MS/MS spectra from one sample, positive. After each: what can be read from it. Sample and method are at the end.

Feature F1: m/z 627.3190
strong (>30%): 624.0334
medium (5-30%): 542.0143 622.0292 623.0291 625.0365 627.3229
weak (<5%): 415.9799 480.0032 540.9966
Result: Best ion formula, uncertain: C31H43N6O8+. A better scan would help confirm this. Much of the strong signal is not assigned to this ion. Retention time: 3.4 min.

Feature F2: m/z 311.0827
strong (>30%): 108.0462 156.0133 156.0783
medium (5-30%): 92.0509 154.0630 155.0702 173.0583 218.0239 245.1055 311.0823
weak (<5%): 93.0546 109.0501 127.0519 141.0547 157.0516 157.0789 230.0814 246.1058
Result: Likely Sulfadimethoxine, COc1cc(NS(=O)(=O)c2ccc(N)cc2)nc(OC)n1 (C12H14N4O4S, [M+H]+). Class: Benzene and substituted derivatives. (p = 0.79). Retention time: 3.9 min.
Annotated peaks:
- 311.0823: C12H15N4O4S+ precursor
- 218.0239: C6H8N3O4S+ from *S(=O)(=O)Nc1cc(OC)nc(OC)n1
- 155.0702: C8H11O3+
Ranked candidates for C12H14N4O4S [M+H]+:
- Sulfadimethoxine, COc1cc(NS(=O)(=O)c2ccc(N)cc2)nc(OC)n1 79%
- sulphamoprine, COc1cc(OC)nc(NS(=O)(=O)c2ccc(N)cc2)n1 9%
- Sulfadoxine, COc1ncnc(NS(=O)(=O)c2ccc(N)cc2)c1OC 5%
- something else 7%

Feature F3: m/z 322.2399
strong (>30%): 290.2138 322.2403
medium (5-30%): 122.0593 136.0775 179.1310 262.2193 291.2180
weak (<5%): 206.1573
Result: Mass differences fit CH4O to 290.2138, C2H4O2 to 262.2193. Retention time: 4.8 min.

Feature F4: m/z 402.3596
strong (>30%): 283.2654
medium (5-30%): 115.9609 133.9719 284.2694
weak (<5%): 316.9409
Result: Ion formula C23H48NO4+; adduct and structure open. A better scan would help confirm this. Retention time: 6.9 min.

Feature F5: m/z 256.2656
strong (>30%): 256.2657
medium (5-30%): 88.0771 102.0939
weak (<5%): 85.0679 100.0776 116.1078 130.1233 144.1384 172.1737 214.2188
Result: Not annotated. Retention time: 7.8 min.

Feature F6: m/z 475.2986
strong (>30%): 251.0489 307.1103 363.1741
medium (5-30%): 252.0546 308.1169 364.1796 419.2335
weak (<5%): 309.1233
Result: Ion C28H44O4P+, likely [M+H]+ of C28H43O4P; structure open. Retention time: 8.0 min.

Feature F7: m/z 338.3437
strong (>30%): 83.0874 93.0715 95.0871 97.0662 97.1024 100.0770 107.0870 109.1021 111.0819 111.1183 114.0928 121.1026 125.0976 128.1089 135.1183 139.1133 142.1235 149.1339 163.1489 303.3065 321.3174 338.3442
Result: Mass differences fit NH3 to 321.3174, H2O + NH3 to 303.3065. Retention time: 9.2 min.

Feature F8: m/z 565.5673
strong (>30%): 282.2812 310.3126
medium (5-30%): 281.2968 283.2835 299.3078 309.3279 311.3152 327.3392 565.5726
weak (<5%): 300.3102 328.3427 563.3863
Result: Best ion formula, uncertain: C36H73N2O2+. This spectrum alone may not be enough to confirm it. Retention time: 9.4 min.

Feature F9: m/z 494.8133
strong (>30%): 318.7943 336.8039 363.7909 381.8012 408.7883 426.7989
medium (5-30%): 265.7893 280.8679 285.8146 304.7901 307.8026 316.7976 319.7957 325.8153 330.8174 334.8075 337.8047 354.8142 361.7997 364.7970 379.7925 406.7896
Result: Likely inorganic or metal-containing ion. (p = 0.80). Retention time: 10.6 min.

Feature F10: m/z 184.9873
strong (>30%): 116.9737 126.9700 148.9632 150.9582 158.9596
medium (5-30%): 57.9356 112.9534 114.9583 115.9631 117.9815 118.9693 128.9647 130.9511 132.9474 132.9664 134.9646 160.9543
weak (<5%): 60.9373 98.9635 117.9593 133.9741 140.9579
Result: Likely inorganic or metal-containing ion. (p = 0.80). Retention time: 10.7 min.

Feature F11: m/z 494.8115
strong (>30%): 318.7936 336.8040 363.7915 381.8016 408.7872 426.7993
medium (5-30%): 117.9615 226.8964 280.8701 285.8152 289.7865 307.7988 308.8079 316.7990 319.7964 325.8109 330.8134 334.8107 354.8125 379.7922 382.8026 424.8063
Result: Likely inorganic or metal-containing ion. (p = 0.80). Retention time: 11.1 min.

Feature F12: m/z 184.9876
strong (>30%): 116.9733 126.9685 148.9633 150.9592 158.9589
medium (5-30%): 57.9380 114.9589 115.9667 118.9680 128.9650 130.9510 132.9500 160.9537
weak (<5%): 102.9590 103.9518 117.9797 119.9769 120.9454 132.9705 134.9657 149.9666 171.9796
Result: Likely inorganic or metal-containing ion. (p = 0.80). Retention time: 11.2 min.

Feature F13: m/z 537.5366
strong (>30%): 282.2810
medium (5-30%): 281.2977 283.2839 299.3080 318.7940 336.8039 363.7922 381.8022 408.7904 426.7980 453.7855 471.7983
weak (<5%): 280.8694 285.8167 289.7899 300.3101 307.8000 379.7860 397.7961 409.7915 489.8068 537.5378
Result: Ion formula C34H69N2O2+; adduct and structure open. A better scan would help confirm this. Retention time: 11.4 min.

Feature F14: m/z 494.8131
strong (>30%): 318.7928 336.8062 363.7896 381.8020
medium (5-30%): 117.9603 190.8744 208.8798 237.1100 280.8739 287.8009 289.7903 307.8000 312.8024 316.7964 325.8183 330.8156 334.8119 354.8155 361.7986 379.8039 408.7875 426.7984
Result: Likely inorganic or metal-containing ion. (p = 0.80). Retention time: 11.6 min.

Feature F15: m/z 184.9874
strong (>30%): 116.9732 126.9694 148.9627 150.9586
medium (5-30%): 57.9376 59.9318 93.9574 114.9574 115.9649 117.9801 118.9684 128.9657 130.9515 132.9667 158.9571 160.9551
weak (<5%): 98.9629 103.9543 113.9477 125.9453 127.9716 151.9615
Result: Likely inorganic or metal-containing ion. (p = 0.80). Retention time: 11.7 min.

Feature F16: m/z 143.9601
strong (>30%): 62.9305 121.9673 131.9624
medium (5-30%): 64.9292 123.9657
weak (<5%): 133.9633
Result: Likely inorganic or metal-containing ion. (p = 0.80). Retention time: 12.1 min.

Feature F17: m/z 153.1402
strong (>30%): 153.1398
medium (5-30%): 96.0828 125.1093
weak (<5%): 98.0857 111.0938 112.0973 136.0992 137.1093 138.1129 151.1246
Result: Mass differences fit C2H4 to 125.1093, C3H6 to 111.0938. Retention time: 12.1 min.

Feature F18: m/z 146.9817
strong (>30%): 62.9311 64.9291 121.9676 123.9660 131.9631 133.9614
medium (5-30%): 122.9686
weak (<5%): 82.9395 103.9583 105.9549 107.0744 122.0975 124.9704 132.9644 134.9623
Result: Likely inorganic or metal-containing ion. (p = 0.80). Retention time: 12.2 min.

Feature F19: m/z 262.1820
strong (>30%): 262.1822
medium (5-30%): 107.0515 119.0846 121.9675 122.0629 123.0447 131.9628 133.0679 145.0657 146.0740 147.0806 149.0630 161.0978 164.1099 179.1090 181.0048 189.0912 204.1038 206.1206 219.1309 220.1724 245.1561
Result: Mass differences fit NH3 to 245.1561, C2H2O to 220.1724. Retention time: 12.2 min.

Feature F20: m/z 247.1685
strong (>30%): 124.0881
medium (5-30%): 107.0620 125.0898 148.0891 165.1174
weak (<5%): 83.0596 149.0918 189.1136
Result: Best ion formula, uncertain: C12H19N6+. This spectrum alone may not be enough to confirm it. Retention time: 12.2 min.

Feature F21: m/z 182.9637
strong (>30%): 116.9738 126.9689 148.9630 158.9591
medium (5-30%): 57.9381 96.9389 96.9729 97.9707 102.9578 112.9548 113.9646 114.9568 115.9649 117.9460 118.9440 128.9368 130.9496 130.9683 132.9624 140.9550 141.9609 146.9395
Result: Likely inorganic or metal-containing ion. (p = 0.80). Retention time: 12.2 min.

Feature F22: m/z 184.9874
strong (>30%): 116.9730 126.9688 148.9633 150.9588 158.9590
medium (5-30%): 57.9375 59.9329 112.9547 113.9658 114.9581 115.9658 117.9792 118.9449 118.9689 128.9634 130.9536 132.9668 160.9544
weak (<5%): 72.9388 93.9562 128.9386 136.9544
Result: Likely inorganic or metal-containing ion. (p = 0.80). Retention time: 12.2 min.

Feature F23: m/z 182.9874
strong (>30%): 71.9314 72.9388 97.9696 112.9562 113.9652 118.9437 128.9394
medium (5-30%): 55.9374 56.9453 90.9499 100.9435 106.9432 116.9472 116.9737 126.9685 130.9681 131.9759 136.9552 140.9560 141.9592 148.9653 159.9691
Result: Likely inorganic or metal-containing ion. (p = 0.80). Retention time: 12.4 min.

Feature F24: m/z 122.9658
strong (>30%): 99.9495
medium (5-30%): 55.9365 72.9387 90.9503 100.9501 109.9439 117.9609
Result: Likely inorganic or metal-containing ion. A better scan would help confirm this. (p = 0.60). Retention time: 12.4 min.

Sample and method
Sample origin: Mus musculus
Instrument: impact
Study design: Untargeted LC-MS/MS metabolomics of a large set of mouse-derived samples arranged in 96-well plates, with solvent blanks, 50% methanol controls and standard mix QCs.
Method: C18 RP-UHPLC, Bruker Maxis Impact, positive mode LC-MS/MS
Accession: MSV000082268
